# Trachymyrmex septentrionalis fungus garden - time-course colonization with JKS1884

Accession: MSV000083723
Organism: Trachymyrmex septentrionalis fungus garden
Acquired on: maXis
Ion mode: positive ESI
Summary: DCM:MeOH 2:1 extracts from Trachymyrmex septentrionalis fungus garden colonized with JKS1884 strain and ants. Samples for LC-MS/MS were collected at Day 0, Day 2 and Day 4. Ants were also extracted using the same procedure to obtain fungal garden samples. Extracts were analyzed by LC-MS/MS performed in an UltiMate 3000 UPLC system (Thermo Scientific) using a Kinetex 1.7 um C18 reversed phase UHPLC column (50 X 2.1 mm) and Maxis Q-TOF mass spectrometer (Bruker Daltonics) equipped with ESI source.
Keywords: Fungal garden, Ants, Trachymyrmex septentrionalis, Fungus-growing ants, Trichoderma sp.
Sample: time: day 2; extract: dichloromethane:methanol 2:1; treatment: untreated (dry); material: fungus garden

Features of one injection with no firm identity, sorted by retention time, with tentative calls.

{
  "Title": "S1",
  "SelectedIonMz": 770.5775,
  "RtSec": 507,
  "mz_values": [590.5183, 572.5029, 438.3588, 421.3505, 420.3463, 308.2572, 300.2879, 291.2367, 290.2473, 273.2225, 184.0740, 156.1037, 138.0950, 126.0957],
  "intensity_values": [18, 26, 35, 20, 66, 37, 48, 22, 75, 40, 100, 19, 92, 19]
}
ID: Precursor loses C6H12O6 to 590.5183. Fragments with one fitting formula: 156.1037 C8H14NO2+.

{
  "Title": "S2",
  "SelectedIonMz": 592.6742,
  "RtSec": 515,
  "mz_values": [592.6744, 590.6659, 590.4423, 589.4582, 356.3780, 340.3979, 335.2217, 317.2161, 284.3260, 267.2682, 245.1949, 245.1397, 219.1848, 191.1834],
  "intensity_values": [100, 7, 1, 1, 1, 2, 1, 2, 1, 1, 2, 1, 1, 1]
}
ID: Ion formula probably C41H86N+.

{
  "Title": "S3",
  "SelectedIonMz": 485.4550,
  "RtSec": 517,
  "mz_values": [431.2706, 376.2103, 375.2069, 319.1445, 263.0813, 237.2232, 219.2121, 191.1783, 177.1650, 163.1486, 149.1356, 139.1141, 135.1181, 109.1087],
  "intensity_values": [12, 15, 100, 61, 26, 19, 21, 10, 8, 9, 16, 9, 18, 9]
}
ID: Likely formula C30H60O4 ([M+H]+, ion C30H61O4+). Some main peaks are unassigned, so the spectrum may be mixed.

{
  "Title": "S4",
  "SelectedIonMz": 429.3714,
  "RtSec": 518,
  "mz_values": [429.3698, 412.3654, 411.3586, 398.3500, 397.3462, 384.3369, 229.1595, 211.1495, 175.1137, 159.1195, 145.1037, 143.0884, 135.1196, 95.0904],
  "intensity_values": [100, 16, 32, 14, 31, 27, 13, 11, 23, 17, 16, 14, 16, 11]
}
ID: Precursor loses CH4O to 397.3462.

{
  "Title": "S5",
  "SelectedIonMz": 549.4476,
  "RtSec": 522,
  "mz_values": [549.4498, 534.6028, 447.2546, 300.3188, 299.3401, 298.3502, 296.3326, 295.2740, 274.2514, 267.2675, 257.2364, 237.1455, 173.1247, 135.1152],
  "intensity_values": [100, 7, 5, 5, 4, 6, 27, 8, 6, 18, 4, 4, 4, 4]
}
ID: Ion formula C32H62NaO5+; adduct and structure open. Another ion of the same compound would help confirm this.

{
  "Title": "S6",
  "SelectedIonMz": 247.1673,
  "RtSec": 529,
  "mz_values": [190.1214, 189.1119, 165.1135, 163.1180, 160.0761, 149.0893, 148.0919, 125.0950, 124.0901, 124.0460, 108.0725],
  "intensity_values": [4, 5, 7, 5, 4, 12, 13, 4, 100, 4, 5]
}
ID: Ion formula probably C12H19N6+. A better scan would help confirm this. Some main peaks are unassigned, so the spectrum may be mixed.

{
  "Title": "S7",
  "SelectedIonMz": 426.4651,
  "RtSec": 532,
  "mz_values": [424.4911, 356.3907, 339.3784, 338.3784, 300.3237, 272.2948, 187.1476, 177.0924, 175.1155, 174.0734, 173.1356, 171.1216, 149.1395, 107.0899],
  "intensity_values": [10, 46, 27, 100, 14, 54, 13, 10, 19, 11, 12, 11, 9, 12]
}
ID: Ion formula probably C28H60NO+.
Peak formulas, by exact mass: 272.2948: C17H38NO+ | 338.3784: C23H48N+ | 356.3907: C23H50NO+

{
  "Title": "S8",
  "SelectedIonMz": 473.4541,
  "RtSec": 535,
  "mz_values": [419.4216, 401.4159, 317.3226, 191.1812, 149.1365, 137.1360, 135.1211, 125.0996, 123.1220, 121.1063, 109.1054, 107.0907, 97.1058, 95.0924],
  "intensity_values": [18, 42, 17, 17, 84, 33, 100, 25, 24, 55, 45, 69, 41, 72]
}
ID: Likely formula C29H60O4 ([M+H]+, ion C29H61O4+). Some main peaks are unassigned, so the spectrum may be mixed.

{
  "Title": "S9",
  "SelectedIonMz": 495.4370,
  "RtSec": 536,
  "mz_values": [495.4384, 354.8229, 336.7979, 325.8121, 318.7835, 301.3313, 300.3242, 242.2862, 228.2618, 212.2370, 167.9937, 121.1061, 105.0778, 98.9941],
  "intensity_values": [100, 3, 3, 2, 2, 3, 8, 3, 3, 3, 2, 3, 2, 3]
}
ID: Ion formula probably C29H60NaO4+. Another ion of the same compound would help confirm this.

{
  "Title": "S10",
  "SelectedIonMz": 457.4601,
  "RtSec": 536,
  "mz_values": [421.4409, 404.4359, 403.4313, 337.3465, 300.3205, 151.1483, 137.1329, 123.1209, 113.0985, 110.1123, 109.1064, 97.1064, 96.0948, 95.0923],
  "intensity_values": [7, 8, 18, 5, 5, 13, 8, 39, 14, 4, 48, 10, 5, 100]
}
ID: Likely formula C29H60O3 ([M+H]+, ion C29H61O3+). Some main peaks are unassigned, so the spectrum may be mixed.

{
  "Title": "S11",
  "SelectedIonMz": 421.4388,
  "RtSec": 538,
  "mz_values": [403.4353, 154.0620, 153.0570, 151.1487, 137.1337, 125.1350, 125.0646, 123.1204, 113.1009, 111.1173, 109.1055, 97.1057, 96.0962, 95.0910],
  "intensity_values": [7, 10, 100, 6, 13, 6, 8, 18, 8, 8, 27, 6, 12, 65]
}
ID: Ion formula probably C29H57O+. Another ion of the same compound would help confirm this. Some main peaks are unassigned, so the spectrum may be mixed.

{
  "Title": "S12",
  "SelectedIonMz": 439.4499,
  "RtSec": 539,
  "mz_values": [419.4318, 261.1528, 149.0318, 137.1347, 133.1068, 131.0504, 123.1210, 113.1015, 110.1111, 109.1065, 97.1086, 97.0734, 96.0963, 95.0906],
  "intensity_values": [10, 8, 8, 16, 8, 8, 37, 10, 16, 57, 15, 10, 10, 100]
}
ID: Ion formula probably C29H59O2+. Some main peaks are unassigned, so the spectrum may be mixed.

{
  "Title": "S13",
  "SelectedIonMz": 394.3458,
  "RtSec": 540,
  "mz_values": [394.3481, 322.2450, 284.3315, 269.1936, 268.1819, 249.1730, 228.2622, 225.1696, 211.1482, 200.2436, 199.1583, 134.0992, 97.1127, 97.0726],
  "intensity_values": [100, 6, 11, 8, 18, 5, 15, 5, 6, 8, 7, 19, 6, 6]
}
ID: Ion formula probably C28H44N+. A better scan would help confirm this.

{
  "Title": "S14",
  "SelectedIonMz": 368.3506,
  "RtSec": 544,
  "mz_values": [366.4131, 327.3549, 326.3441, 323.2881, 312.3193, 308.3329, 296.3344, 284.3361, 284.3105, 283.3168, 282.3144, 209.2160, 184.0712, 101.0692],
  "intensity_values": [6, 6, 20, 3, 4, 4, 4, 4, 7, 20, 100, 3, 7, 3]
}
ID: Ion formula C23H46NO2+; adduct and structure open. A better scan would help confirm this.

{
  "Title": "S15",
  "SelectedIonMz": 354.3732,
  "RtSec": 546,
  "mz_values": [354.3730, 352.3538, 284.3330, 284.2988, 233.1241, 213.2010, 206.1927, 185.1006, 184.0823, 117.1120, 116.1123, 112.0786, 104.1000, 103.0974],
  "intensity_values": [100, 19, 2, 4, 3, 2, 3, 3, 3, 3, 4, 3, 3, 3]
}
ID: Ion formula probably C23H48NO+. A better scan would help confirm this.

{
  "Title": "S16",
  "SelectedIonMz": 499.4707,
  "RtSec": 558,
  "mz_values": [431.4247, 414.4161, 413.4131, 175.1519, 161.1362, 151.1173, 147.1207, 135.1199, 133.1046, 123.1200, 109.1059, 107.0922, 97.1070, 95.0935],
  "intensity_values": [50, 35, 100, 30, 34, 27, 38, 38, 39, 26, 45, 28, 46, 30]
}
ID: Ion formula C31H63O4+; adduct and structure open. A better scan would help confirm this. Some main peaks are unassigned, so the spectrum may be mixed.

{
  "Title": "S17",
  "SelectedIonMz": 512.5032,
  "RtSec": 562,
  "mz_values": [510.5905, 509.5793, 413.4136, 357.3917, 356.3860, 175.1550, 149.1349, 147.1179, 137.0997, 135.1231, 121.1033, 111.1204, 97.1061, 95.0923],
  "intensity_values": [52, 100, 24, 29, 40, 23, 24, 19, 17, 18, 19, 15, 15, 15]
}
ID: Ion formula C32H66NO3+; adduct and structure open. A better scan would help confirm this. Some main peaks are unassigned, so the spectrum may be mixed.

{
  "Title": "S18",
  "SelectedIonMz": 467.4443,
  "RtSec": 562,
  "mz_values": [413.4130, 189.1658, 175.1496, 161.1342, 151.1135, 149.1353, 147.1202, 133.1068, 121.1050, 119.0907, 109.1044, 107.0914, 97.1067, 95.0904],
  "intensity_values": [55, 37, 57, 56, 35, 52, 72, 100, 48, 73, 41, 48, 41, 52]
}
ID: Likely formula C30H58O3 ([M+H]+, ion C30H59O3+). Some main peaks are unassigned, so the spectrum may be mixed.

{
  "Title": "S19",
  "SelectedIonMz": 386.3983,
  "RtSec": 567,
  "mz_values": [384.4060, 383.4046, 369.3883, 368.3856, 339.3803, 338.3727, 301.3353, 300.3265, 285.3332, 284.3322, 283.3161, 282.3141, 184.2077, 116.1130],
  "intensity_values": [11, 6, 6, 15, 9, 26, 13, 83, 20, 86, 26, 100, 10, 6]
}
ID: Ion formula probably C24H52NO2+. Another ion of the same compound would help confirm this.

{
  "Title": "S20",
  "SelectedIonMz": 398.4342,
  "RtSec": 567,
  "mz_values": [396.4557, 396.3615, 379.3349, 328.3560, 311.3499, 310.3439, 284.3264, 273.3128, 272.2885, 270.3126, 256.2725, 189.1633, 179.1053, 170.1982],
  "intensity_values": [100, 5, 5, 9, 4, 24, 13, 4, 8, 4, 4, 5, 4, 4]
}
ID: Ion formula probably C26H56NO+. A better scan would help confirm this. Some main peaks are unassigned, so the spectrum may be mixed.

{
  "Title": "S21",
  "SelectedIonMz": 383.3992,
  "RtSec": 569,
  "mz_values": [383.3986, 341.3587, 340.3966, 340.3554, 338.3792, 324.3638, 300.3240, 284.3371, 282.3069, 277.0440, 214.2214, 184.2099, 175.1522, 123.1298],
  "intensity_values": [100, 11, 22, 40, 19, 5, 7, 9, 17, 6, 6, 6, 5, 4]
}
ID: Ion formula probably C24H51N2O+. A better scan would help confirm this.

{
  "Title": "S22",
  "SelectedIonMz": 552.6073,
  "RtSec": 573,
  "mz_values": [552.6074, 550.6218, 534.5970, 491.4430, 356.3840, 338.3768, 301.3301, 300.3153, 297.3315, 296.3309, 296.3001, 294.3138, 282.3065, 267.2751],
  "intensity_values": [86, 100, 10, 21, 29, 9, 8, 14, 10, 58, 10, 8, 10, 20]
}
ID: Ion formula C37H78NO+; adduct and structure open. A better scan would help confirm this.

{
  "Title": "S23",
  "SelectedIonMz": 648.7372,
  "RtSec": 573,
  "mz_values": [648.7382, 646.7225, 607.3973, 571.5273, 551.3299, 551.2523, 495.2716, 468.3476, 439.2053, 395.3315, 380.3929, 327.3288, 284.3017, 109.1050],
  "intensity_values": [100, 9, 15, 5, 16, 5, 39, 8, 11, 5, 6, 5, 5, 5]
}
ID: Ion formula probably C45H94N+. A better scan would help confirm this.

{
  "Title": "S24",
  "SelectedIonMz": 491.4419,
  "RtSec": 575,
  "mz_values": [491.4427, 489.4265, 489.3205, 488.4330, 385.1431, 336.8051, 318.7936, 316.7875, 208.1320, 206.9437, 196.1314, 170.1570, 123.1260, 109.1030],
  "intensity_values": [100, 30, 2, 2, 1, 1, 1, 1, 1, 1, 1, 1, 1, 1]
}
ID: Ion formula probably C30H60NaO3+. A better scan would help confirm this.

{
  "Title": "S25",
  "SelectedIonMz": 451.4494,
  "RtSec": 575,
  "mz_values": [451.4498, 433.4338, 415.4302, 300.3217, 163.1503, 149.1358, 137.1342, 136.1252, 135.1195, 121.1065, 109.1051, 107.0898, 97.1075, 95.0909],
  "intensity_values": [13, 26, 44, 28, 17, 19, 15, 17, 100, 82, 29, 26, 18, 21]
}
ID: Ion formula probably C30H59O2+. Some main peaks are unassigned, so the spectrum may be mixed.

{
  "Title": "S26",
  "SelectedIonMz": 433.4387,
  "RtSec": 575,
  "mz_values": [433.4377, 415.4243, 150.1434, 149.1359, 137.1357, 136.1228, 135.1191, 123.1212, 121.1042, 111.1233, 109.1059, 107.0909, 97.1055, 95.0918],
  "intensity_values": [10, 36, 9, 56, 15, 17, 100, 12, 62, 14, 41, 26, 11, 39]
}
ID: Ion formula probably C30H57O+. Some main peaks are unassigned, so the spectrum may be mixed.

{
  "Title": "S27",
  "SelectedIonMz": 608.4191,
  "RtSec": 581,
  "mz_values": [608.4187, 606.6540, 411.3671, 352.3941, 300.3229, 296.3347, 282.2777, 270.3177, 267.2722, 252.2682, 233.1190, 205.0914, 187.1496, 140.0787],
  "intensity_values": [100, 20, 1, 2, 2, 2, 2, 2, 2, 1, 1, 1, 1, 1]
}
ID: Ion formula probably C36H60NNaO3P+. Another ion of the same compound would help confirm this.

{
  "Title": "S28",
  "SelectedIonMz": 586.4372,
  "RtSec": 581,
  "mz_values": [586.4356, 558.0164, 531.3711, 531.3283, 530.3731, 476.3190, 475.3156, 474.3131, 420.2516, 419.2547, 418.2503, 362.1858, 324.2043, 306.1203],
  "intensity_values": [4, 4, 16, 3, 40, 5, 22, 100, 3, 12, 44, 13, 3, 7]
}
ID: Likely formula C36H60NO3P ([M+H]+, ion C36H61NO3P+). Likely class: Benzene and substituted derivatives. A better scan would help confirm this.
Peak formulas, by exact mass: 418.2503: C24H37NO3P+ | 474.3131: C28H45NO3P+ | 586.4356: precursor
Possible structures for C36H60NO3P [M+H]+ (probability): CCCCN(CCCC)P(=O)(Oc1ccc(C(C)(C)C)cc1C(C)(C)C)Oc1ccc(C(C)(C)C)cc1C(C)(C)C (in silico), p=9% | CC(C)(C)c1cc(C(C)(C)C)c(OP(N)(=O)Oc2c(C(C)(C)C)cc(C(C)(C)C)cc2C(C)(C)C)c(C(C)(C)C)c1 (in silico), p=3% | not listed, p=88%

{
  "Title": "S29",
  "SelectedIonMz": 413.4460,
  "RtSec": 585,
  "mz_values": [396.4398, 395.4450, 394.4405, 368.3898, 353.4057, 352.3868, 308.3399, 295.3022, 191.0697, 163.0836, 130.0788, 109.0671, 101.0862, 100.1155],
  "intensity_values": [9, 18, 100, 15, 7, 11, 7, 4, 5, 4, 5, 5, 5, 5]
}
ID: Ion formula probably C26H57N2O+. Another ion of the same compound would help confirm this. Some main peaks are unassigned, so the spectrum may be mixed.
